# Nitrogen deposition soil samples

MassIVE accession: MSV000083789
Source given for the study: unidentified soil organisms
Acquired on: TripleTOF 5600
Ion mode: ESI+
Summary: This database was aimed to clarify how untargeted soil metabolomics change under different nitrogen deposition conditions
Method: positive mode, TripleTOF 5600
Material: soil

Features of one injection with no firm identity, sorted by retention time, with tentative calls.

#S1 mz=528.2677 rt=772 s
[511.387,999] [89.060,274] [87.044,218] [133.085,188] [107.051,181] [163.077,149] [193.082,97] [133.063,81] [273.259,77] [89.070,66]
Small ions: 89.070 C3H9N2O+, 89.060 C4H9O2+, 87.044 C4H7O2+. Possible markers: 89.060 (polyethylene glycol unit).

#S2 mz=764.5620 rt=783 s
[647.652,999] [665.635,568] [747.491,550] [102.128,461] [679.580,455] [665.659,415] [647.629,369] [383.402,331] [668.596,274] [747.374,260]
Small ions: 102.128 C6H16N+.

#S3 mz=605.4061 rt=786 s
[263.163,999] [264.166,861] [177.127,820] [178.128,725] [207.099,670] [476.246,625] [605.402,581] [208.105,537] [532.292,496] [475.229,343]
No annotation.

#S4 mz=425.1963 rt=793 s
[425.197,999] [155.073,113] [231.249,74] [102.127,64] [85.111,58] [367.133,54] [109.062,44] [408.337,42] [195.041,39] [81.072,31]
Small ions: 102.127 C6H16N+.

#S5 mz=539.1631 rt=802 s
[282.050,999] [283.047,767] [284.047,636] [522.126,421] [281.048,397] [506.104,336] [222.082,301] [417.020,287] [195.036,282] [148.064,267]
Ranked ion formulas (unconfirmed): C22H27N4O12+ 0.16; C25H28N2NaO10+ 0.11.

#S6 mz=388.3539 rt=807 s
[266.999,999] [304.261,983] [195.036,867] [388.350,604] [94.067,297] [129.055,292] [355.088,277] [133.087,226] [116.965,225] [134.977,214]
No confident match or formula.

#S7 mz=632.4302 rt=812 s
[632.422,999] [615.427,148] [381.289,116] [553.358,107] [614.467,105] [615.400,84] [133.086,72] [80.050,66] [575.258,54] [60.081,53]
Losses from the precursor: NH3 to 615.400. Small ions: 80.050 C5H6N+, 60.081 C3H10N+. Ranked ion formulas (unconfirmed): C40H58NO5+ 0.21; C33H63NO8P+ 0.19.

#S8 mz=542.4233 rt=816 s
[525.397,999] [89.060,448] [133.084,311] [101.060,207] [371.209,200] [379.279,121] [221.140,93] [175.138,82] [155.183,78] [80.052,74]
Losses from the precursor: NH3 to 525.397. Small ions: 89.060 C4H9O2+. Possible markers: 89.060 (polyethylene glycol unit).

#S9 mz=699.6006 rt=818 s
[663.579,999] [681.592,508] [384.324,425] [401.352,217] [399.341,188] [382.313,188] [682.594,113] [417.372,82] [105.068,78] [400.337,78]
Losses from the precursor: H2O to 681.592, 2 H2O to 663.579.

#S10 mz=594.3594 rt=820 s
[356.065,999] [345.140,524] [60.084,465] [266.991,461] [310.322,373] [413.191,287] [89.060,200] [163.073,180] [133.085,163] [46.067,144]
Small ions: 89.060 C4H9O2+. Possible markers: 89.060 (polyethylene glycol unit).

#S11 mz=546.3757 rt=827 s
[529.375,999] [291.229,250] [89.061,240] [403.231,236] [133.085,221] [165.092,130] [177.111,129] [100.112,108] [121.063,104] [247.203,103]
Small ions: 100.112 C6H14N+, 89.061 C4H9O2+. Possible markers: 89.061 (polyethylene glycol unit).

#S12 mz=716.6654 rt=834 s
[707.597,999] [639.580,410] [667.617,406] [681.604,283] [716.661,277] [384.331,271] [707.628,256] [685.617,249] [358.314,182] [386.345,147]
Losses from the precursor: CH5N to 685.617.

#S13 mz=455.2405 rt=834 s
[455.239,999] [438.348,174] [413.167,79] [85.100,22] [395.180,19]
Tentative composition C25H36NaO6+.

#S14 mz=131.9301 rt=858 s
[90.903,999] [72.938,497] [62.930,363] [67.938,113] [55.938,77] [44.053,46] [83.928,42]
Reads as inorganic or metal-containing ion.
